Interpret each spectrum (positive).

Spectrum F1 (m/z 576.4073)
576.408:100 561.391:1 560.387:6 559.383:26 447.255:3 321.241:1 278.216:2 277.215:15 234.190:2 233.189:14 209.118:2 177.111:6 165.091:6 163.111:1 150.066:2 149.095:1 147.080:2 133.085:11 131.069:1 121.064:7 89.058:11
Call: Likely Anapoe-X-114, CC(C)(C)CC(C)(C)c1ccc(OCCOCCOCCOCCOCCOCCOCCOCCO)cc1 (C30H54O9, [M+NH4]+). Observed at 860 s.
Peaks:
  121.064: C8H9O+
  131.069: C6H11O3+
  133.085: C6H13O3+
  147.080: C10H11O+
  149.095: C10H13O+
  163.111: C11H15O+
  165.091: C10H13O2+
  177.111: C8H17O4+
  209.118: C12H17O3+
  233.189: C16H25O+
  277.215: C18H29O2+
  447.255: C22H39O9+
  559.383: C30H55O9+
  576.408: C30H58NO9+ precursor
Candidates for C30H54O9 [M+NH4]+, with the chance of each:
  Anapoe-X-114, CC(C)(C)CC(C)(C)c1ccc(OCCOCCOCCOCCOCCOCCOCCOCCO)cc1, p=0.74
  CCCCCCCCc1ccc(OCCOCCOCCOCCOCCOCCOCCOCCO)cc1, p=0.04
  other, p=0.22

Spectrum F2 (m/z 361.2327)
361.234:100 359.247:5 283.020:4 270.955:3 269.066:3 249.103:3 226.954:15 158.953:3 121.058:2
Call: Tentative composition C20H34NaO4+. A better scan would help confirm this. Observed at 861 s.

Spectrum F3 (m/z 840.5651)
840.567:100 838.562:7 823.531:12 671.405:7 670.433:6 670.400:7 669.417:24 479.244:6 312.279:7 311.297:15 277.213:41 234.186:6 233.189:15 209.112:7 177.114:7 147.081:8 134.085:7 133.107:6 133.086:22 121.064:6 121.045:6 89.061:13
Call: Ion C42H82NO15+, likely [M+NH4]+ of C42H78O15; structure open. A better scan would help confirm this. Observed at 861 s.
Peaks:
  89.061: C4H9O2+
  121.064: C8H9O+
  133.086: C6H13O3+
  147.081: C10H11O+
  233.189: C16H25O+
  234.186: C15H24NO+
  277.213: C18H29O2+
  479.244: C22H39O11+
  670.400: C31H60NO14+
  670.433: C32H64NO13+
  823.531: C42H79O15+
Candidates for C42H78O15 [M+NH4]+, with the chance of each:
  Triton X-100.14, CC(C)(C)CC(C)(C)c1ccc(OCCOCCOCCOCCOCCOCCOCCOCCOCCOCCOCCOCCOCCOCCO)cc1, p=0.30
  CCCCCCCCc1ccc(OCCOCCOCCOCCOCCOCCOCCOCCOCCOCCOCCOCCOCCOCCO)cc1, p=0.09
  other, p=0.61

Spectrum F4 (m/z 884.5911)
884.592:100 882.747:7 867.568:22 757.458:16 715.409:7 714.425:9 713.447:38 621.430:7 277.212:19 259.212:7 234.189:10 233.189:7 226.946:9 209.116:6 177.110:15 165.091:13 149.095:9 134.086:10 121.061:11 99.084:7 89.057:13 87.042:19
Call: Mass differences fit NH3 to 867.568. By mass alone: 87.042 C4H7O2+. No formula scored well. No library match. Observed at 862 s.

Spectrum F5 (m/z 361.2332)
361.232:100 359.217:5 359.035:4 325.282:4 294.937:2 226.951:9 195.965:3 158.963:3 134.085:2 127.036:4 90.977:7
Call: Tentative composition C20H34NaO4+. A better scan would help confirm this. Observed at 862 s.

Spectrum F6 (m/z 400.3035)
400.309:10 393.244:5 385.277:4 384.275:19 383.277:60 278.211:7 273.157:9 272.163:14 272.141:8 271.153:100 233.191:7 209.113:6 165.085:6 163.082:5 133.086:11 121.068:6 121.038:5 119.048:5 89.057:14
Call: [M+NH4]+ of C22H38O5; best candidate, uncertain: Triton X-45(n=4), CC(C)(C)CC(C)(C)c1ccc(OCCOCCOCCOCCO)cc1. Observed at 862 s.
Peaks:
  119.048: C8H7O+
  271.153: C14H23O5+
  383.277: C22H39O5+
  384.275: C21H38NO5+
Candidates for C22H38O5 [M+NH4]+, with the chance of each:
  Triton X-45(n=4), CC(C)(C)CC(C)(C)c1ccc(OCCOCCOCCOCCO)cc1, p=0.65
  CCCCCC(C)(C)c1ccc(OCCOCCOCCOCCO)cc1, p=0.03
  other, p=0.32

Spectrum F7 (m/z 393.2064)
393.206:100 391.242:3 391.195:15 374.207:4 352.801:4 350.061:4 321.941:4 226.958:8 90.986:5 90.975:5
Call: Composition C16H34NaO9+; not identified further. This ion alone may not settle the call. Observed at 863 s.

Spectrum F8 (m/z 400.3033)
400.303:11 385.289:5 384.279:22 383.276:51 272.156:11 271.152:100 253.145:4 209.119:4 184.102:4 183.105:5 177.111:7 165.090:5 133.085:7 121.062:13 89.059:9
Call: Composition C22H42NO5+; not identified further. A better scan would help confirm this. Observed at 863 s.
Peaks:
  165.090: C10H13O2+
  271.152: C14H23O5+
  383.276: C22H39O5+
  400.303: C22H42NO5+ precursor

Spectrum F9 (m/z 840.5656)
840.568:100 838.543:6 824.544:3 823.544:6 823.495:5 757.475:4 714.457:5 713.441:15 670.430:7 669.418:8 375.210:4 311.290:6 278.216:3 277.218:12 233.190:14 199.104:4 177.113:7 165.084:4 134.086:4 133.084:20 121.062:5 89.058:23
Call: Composition C42H82NO15+; not identified further. A better scan would help confirm this. Observed at 864 s.

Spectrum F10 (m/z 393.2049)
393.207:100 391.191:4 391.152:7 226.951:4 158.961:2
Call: Tentative composition C16H34NaO9+. This ion alone may not settle the call. Observed at 864 s.

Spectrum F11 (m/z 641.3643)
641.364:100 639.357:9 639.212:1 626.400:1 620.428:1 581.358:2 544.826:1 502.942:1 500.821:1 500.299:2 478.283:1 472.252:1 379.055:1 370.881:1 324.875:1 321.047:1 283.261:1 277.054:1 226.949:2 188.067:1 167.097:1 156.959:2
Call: Composition C32H58KO10+; not identified further. This ion alone may not settle the call. Observed at 864 s.

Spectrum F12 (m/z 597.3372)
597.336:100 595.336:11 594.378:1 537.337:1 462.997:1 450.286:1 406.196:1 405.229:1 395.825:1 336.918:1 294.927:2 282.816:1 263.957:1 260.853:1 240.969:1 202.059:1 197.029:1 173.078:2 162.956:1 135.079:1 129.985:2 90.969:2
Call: Composition C30H54KO9+; not identified further. This ion alone may not settle the call. Observed at 865 s.

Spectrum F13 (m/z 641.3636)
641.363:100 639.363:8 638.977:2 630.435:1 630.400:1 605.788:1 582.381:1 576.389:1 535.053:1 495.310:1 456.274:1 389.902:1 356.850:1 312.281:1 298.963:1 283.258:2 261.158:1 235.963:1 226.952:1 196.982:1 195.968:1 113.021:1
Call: Composition C32H58KO10+; not identified further. This ion alone may not settle the call. Observed at 867 s.

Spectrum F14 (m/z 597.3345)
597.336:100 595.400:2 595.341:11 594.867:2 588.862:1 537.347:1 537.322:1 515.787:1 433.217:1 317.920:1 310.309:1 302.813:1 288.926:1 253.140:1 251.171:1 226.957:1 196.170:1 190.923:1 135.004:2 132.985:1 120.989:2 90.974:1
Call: Composition C30H54KO9+; not identified further. This ion alone may not settle the call. Observed at 867 s.

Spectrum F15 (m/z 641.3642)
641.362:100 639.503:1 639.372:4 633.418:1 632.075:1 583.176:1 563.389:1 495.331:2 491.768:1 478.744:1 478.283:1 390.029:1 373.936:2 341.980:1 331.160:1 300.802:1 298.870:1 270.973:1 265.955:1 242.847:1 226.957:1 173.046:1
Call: Composition C32H58KO10+; not identified further. This ion alone may not settle the call. Observed at 868 s.

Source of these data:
Organism or sample type: Citrus sinensis
Mass spectrometer: maXis 4G
Run details: material: leaf; extract: ethanol (100%)
Data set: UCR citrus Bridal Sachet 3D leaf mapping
